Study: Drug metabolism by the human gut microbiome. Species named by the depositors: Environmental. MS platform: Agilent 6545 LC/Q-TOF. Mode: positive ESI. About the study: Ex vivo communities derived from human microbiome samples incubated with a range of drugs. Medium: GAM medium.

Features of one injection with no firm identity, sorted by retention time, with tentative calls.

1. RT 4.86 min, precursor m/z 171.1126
moz:105.997 rel:1732 / moz:109.077 rel:791 ion:C6H9N2+ / moz:112.020 rel:3137 / moz:113.034 rel:10000 ion:C4H5N2O2+ / moz:125.056 rel:1000 / moz:127.048 rel:2460 / moz:165.064 rel:1467
Annotation?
Likely formula C8H14N2O2 ([M+H]+, ion C8H15N2O2+).

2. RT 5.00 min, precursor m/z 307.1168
moz:105.073 rel:3171 / moz:106.071 rel:3821 / moz:110.059 rel:5889 ion:C6H8NO+ / moz:110.070 rel:5708 ion:C5H8N3+ / moz:115.053 rel:6587 / moz:120.080 rel:3345 ion:C8H10N+ / moz:121.097 rel:5010 / moz:125.002 rel:4246 / moz:136.020 rel:1663 / moz:137.008 rel:1123 ion:C4HN4O2+ / moz:139.051 rel:1097 / moz:140.026 rel:9175 / moz:140.054 rel:576 / moz:151.051 rel:3391 / moz:160.017 rel:8086 / moz:161.108 rel:576 ion:C10H13N2+ / moz:169.140 rel:2247 / moz:174.067 rel:959 / moz:176.027 rel:1849 / moz:178.053 rel:547 / moz:182.060 rel:706 ion:C12H8NO+ / moz:184.000 rel:10000 / moz:184.878 rel:1361 / moz:187.080 rel:1879 / moz:188.080 rel:2135 / moz:191.145 rel:1088 / moz:193.032 rel:1669 / moz:195.025 rel:8770 / moz:203.165 rel:1096 / moz:206.936 rel:2173 / moz:218.031 rel:3276 / moz:265.070 rel:3115 ion:C12H10N4NaO2+
Best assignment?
Ion formula probably C15H16N4NaO2+. This ion alone may not settle the call.

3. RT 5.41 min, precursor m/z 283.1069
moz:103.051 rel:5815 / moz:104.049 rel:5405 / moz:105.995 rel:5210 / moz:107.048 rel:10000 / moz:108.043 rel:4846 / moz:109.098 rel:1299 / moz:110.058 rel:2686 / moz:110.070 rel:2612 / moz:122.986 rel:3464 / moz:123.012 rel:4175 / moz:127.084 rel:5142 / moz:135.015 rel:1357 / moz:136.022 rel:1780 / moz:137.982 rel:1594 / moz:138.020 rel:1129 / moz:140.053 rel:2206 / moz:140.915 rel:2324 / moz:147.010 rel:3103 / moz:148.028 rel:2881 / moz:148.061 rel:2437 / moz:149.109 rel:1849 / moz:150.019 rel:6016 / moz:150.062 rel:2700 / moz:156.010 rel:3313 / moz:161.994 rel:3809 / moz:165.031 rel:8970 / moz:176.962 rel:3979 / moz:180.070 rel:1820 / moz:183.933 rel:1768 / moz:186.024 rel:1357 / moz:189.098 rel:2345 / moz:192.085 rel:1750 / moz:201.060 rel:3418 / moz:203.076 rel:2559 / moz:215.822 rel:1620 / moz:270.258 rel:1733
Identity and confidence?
Ion formula probably C14H16N2NaO3+. This ion alone may not settle the call.

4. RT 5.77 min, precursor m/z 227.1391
moz:106.067 rel:677 / moz:107.048 rel:424 ion:C7H7O+ / moz:107.073 rel:787 / moz:108.079 rel:724 ion:C7H10N+ / moz:110.003 rel:447 / moz:111.106 rel:432 / moz:112.025 rel:362 / moz:112.038 rel:438 ion:C5H6NO2+ / moz:112.076 rel:340 / moz:113.034 rel:1587 ion:C4H5N2O2+ / moz:114.055 rel:10000 ion:C5H8NO2+ / moz:114.091 rel:1844 ion:C6H12NO+ / moz:115.084 rel:443 / moz:117.063 rel:341 / moz:121.089 rel:1070 / moz:122.948 rel:483 / moz:123.056 rel:334 / moz:124.063 rel:679 / moz:124.110 rel:333 / moz:125.042 rel:326 / moz:125.070 rel:665 ion:C6H9N2O+ / moz:126.046 rel:1547 / moz:126.128 rel:987 ion:C8H16N+ / moz:127.048 rel:357 / moz:129.064 rel:493 / moz:132.077 rel:568 / moz:133.086 rel:466 / moz:136.111 rel:826 ion:C9H14N+ / moz:143.079 rel:813 / moz:151.050 rel:1063 / moz:152.059 rel:529 / moz:153.067 rel:1218 ion:C7H9N2O2+ / moz:169.060 rel:3621 ion:C7H9N2O3+ / moz:170.068 rel:5957 / moz:171.074 rel:599 / moz:199.140 rel:425
Best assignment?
Likely formula C11H18N2O3 ([M+H]+, ion C11H19N2O3+).
Ranked candidates for C11H18N2O3 [M+H]+: cyclo(L-Leu-L-4-Hyp), CC(C)CC1NC(=O)C2CC(O)CN2C1=O: 9%; CC(C)CC1NC(=O)C2C(O)CCN2C1=O: 5%; not listed: 86%

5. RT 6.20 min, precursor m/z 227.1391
moz:106.064 rel:393 / moz:107.061 rel:665 ion:C6H7N2+ / moz:107.070 rel:907 ion:C4H11O3+ / moz:108.043 rel:394 / moz:109.073 rel:442 / moz:110.046 rel:1059 / moz:110.085 rel:245 / moz:111.092 rel:2585 ion:C6H11N2+ / moz:112.025 rel:381 / moz:114.055 rel:10000 ion:C5H8NO2+ / moz:114.091 rel:5464 ion:C6H12NO+ / moz:119.057 rel:915 / moz:119.087 rel:250 / moz:120.069 rel:676 / moz:121.075 rel:989 ion:C7H9N2+ / moz:123.054 rel:2358 ion:C6H7N2O+ / moz:124.062 rel:345 / moz:124.110 rel:1747 / moz:125.073 rel:455 / moz:126.052 rel:1151 / moz:126.125 rel:1131 / moz:132.078 rel:851 / moz:133.085 rel:648 / moz:134.091 rel:356 / moz:136.113 rel:2061 ion:C9H14N+ / moz:141.019 rel:289 / moz:146.024 rel:906 / moz:150.981 rel:1604 / moz:152.050 rel:568 / moz:153.139 rel:538 ion:C9H17N2+ / moz:154.117 rel:635 / moz:155.082 rel:364 / moz:164.950 rel:878 / moz:169.063 rel:375 / moz:170.069 rel:1066 / moz:172.072 rel:603
What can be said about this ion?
Likely formula C11H18N2O3 ([M+H]+, ion C11H19N2O3+).
Ranked candidates for C11H18N2O3 [M+H]+: cyclo(L-Leu-L-4-Hyp), CC(C)CC1NC(=O)C2CC(O)CN2C1=O: 8%; CC(C)CC1NC(=O)C2C(O)CCN2C1=O: 5%; not listed: 87%

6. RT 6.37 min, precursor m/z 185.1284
moz:103.054 rel:10000 ion:C8H7+ / moz:104.049 rel:479 ion:C7H6N+ / moz:106.066 rel:563 / moz:107.048 rel:2411 ion:C7H7O+ / moz:109.075 rel:228 / moz:111.065 rel:213 / moz:113.036 rel:2979 / moz:114.091 rel:1136 ion:C6H12NO+ / moz:117.056 rel:975 / moz:118.068 rel:2690 / moz:128.014 rel:201 / moz:128.050 rel:616 / moz:129.052 rel:859 / moz:131.047 rel:1166 / moz:137.901 rel:926 / moz:144.067 rel:414 / moz:145.101 rel:565 / moz:157.074 rel:4263 / moz:160.081 rel:287 / moz:166.051 rel:313 / moz:169.077 rel:2394
Annotation?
Likely formula C9H16N2O2 ([M+H]+, ion C9H17N2O2+).

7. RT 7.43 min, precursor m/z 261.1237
moz:103.054 rel:3213 ion:C8H7+ / moz:105.995 rel:281 / moz:107.048 rel:4045 ion:C7H7O+ / moz:109.072 rel:503 / moz:110.060 rel:234 / moz:111.093 rel:341 / moz:112.025 rel:1548 / moz:113.068 rel:709 / moz:114.055 rel:1201 ion:C5H8NO2+ / moz:115.053 rel:308 / moz:118.066 rel:1237 / moz:119.049 rel:10000 ion:C8H7O+ / moz:120.081 rel:6348 ion:C8H10N+ / moz:121.061 rel:228 / moz:126.079 rel:789 / moz:128.020 rel:327 / moz:132.079 rel:656 / moz:136.075 rel:3010 ion:C8H10NO+ / moz:137.069 rel:424 ion:C7H9N2O+ / moz:145.049 rel:518 / moz:153.067 rel:1217 / moz:154.074 rel:3347 / moz:160.113 rel:772 / moz:170.066 rel:411 / moz:170.094 rel:713 / moz:180.083 rel:591 / moz:183.915 rel:433 / moz:188.106 rel:1028 ion:C12H14NO+ / moz:199.085 rel:269 / moz:231.969 rel:316 / moz:234.101 rel:211
Identity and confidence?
Likely cyclo(tyrosyl-prolyl), O=C1NC(Cc2ccc(O)cc2)C(=O)N2CCCC12 or a close isomer (C14H16N2O3, [M+H]+).
Ranked candidates for C14H16N2O3 [M+H]+: cyclo(tyrosyl-prolyl), O=C1NC(Cc2ccc(O)cc2)C(=O)N2CCCC12: 48%; cyclo(-L-Phe-D-6-Hyp), O=C1C(Cc2ccccc2)N=C(O)C2(O)CCCN12: 14%; O=C1NC2CCCN(C2=O)C1Cc1ccc(O)cc1: 4%; cyclo(Phe-4-Hyp), O=C1C(Cc2ccccc2)N=C(O)C2CC(O)CN12: 4%; not listed: 30%

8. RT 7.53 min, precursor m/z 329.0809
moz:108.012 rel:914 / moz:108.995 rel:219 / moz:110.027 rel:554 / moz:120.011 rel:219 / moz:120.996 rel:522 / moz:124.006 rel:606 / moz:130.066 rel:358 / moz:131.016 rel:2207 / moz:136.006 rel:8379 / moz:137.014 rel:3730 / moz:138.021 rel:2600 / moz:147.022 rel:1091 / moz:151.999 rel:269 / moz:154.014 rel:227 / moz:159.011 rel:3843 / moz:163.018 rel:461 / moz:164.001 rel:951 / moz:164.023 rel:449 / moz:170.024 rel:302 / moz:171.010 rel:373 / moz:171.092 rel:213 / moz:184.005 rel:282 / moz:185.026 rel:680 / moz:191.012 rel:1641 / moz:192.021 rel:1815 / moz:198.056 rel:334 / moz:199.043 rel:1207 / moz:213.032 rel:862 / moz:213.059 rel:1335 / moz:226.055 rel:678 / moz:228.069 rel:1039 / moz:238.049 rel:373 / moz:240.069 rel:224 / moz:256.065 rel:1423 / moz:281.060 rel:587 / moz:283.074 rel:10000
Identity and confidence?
Precursor loses CH2O2 to 283.074. Candidate ion formulas, none certain: C13H17N2O6S+, score 0.61. Top candidate: [M+H]+ of C13H16N2O6S. Assuming C13H17N2O6S+: peaks explained: 283.074 C12H15N2O4S+, 281.060 C12H13N2O4S+, 256.065 C11H14NO4S+, 228.069 C10H14NO3S+, 213.059 C10H13O3S+, 213.032 C8H9N2O3S+, 199.043 C9H11O3S+, 191.012 C5H7N2O4S+, 185.026 C8H9O3S+, 164.001 C4H6NO4S+, 159.011 C6H7O3S+, 138.021 C3H8NO3S+, 136.006 C3H6NO3S+, 131.016 C5H7O2S+, 124.006 C2H6NO3S+, 120.996 C3H5O3S+, 110.027 C2H8NO2S+, 108.012 C2H6NO2S+. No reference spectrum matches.

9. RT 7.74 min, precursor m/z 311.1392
moz:103.054 rel:1394 ion:C8H7+ / moz:105.070 rel:442 ion:C8H9+ / moz:107.049 rel:10000 ion:C7H7O+ / moz:108.057 rel:248 / moz:113.035 rel:1133 ion:C4H5N2O2+ / moz:114.042 rel:2854 / moz:118.065 rel:367 / moz:119.049 rel:2086 ion:C8H7O+ / moz:120.080 rel:7778 ion:C8H10N+ / moz:121.064 rel:261 / moz:130.065 rel:440 ion:C9H8N+ / moz:134.061 rel:215 / moz:135.068 rel:431 / moz:136.075 rel:3313 ion:C8H10NO+ / moz:144.080 rel:215 / moz:146.060 rel:851 ion:C9H8NO+
Identity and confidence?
Likely cyclo(L-Tyr-Phe), O=C1NC(Cc2ccc(O)cc2)C(=O)NC1Cc1ccccc1 or a close isomer (C18H18N2O3, [M+H]+). Likely class: Carboxylic acids and derivatives.
Ranked candidates for C18H18N2O3 [M+H]+: cyclo(L-Tyr-Phe), O=C1NC(Cc2ccc(O)cc2)C(=O)NC1Cc1ccccc1: 75%; not listed: 25%

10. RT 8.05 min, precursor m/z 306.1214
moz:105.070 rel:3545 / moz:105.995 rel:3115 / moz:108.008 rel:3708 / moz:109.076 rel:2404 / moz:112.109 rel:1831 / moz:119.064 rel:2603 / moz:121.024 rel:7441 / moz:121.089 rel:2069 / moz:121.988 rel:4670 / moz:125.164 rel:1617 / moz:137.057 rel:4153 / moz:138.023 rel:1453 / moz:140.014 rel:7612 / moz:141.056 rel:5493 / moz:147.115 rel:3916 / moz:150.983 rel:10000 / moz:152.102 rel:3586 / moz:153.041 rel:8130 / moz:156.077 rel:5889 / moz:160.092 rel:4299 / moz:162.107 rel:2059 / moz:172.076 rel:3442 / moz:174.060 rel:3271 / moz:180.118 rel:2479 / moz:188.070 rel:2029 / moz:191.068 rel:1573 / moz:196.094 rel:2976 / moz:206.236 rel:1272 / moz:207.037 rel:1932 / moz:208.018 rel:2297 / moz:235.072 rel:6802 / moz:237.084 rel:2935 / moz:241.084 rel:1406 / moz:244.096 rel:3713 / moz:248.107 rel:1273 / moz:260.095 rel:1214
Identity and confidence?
Fragments with one fitting formula: 109.076 C6H9N2+, 105.070 C8H9+. Formula: undetermined. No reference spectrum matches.

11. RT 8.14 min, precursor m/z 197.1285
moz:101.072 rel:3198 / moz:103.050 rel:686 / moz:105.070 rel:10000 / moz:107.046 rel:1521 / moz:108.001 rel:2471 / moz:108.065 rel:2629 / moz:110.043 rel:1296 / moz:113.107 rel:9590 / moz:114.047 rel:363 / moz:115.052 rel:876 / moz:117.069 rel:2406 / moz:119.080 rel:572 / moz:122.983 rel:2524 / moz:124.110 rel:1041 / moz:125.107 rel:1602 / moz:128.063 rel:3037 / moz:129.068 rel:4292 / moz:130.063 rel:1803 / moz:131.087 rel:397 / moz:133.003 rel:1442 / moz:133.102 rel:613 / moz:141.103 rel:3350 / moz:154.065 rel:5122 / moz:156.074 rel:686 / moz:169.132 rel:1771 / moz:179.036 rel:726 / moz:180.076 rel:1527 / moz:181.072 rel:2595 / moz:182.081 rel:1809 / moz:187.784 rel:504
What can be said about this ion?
Ion formula probably C10H17N2O2+.

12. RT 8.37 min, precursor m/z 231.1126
moz:102.044 rel:1410 / moz:103.054 rel:10000 ion:C8H7+ / moz:104.049 rel:1530 ion:C7H6N+ / moz:112.026 rel:1146 / moz:112.899 rel:692 / moz:116.048 rel:1625 ion:C8H6N+ / moz:120.080 rel:1315 ion:C8H10N+ / moz:123.045 rel:298 / moz:128.050 rel:1364 ion:C9H6N+ / moz:129.072 rel:224 / moz:130.064 rel:3386 ion:C9H8N+ / moz:131.049 rel:1592 ion:C9H7O+ / moz:133.046 rel:1018 / moz:133.078 rel:346 / moz:134.095 rel:698 ion:C9H12N+ / moz:143.073 rel:844 / moz:143.088 rel:387 / moz:148.083 rel:289 / moz:151.086 rel:482 ion:C8H11N2O+ / moz:157.076 rel:223 / moz:159.091 rel:1218 ion:C10H11N2+ / moz:160.102 rel:588 / moz:168.073 rel:342 / moz:171.069 rel:592 / moz:187.085 rel:1545 ion:C11H11N2O+ / moz:215.077 rel:922
Annotation?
Likely formula C13H14N2O2 ([M+H]+, ion C13H15N2O2+).

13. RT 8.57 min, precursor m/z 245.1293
moz:101.022 rel:408 / moz:101.037 rel:467 ion:C8H5+ / moz:103.053 rel:3940 ion:C8H7+ / moz:105.071 rel:1195 ion:C8H9+ / moz:109.051 rel:481 / moz:112.027 rel:665 / moz:115.054 rel:804 ion:C9H7+ / moz:116.044 rel:504 / moz:119.071 rel:269 / moz:120.080 rel:10000 ion:C8H10N+ / moz:125.071 rel:1069 ion:C6H9N2O+ / moz:126.078 rel:988 / moz:128.046 rel:624 / moz:129.057 rel:456 / moz:130.063 rel:431 / moz:132.069 rel:351 / moz:137.073 rel:474 / moz:139.059 rel:345 / moz:140.049 rel:1289 ion:C10H6N+ / moz:144.040 rel:301 / moz:146.058 rel:207 / moz:147.026 rel:211 / moz:148.020 rel:823 / moz:153.066 rel:2141 ion:C7H9N2O2+ / moz:154.073 rel:4453 / moz:156.044 rel:237 / moz:158.089 rel:235 / moz:167.059 rel:212 / moz:168.078 rel:623 / moz:172.116 rel:321 / moz:184.062 rel:643 / moz:189.049 rel:317 / moz:197.111 rel:365
What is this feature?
[M+H]+ of C14H16N2O2; a weak lead is cyclo(L-Phe-D-Pro), O=C1NC(Cc2ccccc2)C(=O)N2CCCC12 or something close to it. Likely class: Carboxylic acids and derivatives.
Ranked candidates for C14H16N2O2 [M+H]+: cyclo(L-Phe-D-Pro), O=C1NC(Cc2ccccc2)C(=O)N2CCCC12: 60%; not listed: 40%

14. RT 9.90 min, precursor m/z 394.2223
moz:107.049 rel:2448 ion:C7H7O+ / moz:121.062 rel:264 / moz:121.097 rel:204 / moz:130.063 rel:208 / moz:135.080 rel:10000 ion:C9H11O+ / moz:144.080 rel:601 / moz:155.037 rel:358 / moz:161.091 rel:459 / moz:167.035 rel:266 / moz:193.169 rel:527 / moz:208.859 rel:532 / moz:209.118 rel:1124 / moz:236.860 rel:263 / moz:250.085 rel:292 / moz:254.932 rel:307 / moz:294.178 rel:306 / moz:305.035 rel:282
Which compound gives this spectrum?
[M+NH4]+ of C21H28O6, probably Bisphenol A bis(2,3-dihydroxypropyl) ether, CC(C)(c1ccc(OCC(O)CO)cc1)c1ccc(OCC(O)CO)cc1.
Ranked candidates for C21H28O6 [M+NH4]+: Bisphenol A bis(2,3-dihydroxypropyl) ether, CC(C)(c1ccc(OCC(O)CO)cc1)c1ccc(OCC(O)CO)cc1: 82%; CC(C)(c1ccc(OCCOCO)cc1)c1ccc(OCCOCO)cc1: 5%; not listed: 13%

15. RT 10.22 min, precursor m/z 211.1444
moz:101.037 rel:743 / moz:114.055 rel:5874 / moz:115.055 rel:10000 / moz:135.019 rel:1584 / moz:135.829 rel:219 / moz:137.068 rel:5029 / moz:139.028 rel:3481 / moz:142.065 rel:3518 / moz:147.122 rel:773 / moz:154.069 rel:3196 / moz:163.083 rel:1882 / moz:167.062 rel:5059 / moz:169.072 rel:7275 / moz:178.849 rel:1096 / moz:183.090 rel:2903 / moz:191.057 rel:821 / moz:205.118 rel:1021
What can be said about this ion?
Fragments with one fitting formula: 114.055 C5H8NO2+. Formula: undetermined. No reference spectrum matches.

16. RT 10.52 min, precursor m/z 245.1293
moz:103.053 rel:3789 ion:C8H7+ / moz:110.060 rel:1809 ion:C6H8NO+ / moz:120.080 rel:10000 ion:C8H10N+ / moz:125.068 rel:435 / moz:128.062 rel:474 / moz:147.930 rel:251 / moz:153.065 rel:4065 ion:C7H9N2O2+ / moz:154.075 rel:2437 / moz:198.047 rel:635 / moz:200.831 rel:442 / moz:217.078 rel:903 / moz:218.090 rel:269
What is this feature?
[M+H]+ of C14H16N2O2; a weak lead is cyclo(L-Phe-D-Pro), O=C1NC(Cc2ccccc2)C(=O)N2CCCC12 or something close to it. Likely class: Carboxylic acids and derivatives.
Ranked candidates for C14H16N2O2 [M+H]+: cyclo(L-Phe-D-Pro), O=C1NC(Cc2ccccc2)C(=O)N2CCCC12: 57%; not listed: 43%
